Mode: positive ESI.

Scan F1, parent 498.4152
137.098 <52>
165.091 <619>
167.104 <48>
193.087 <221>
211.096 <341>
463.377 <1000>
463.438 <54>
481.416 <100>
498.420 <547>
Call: Neutral losses: H2O + NH3 to 463.377. Tentative formulas, best first: C29H56NO5+, score 0.77. Assuming C29H56NO5+: assigned ions: 463.377 C29H51O4+, 211.096 C11H15O4+, 193.087 C11H13O3+, 165.091 C10H13O2+. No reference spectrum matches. Retention 5.5 min.

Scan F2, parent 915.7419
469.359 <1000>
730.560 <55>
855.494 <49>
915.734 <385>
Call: Ion formula probably C58H100NaO6+. This scan alone may not settle the call. Much of the strong signal is not assigned to this ion. Retention 5.5 min.

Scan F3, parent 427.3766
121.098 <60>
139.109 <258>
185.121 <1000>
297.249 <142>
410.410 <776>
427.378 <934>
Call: Composition C26H51O4+; not identified further. This scan alone may not settle the call. Much of the strong signal is not assigned to this ion. Retention 5.5 min.

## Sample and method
Run type: pooled QC
Method: positive mode QTOF
Title: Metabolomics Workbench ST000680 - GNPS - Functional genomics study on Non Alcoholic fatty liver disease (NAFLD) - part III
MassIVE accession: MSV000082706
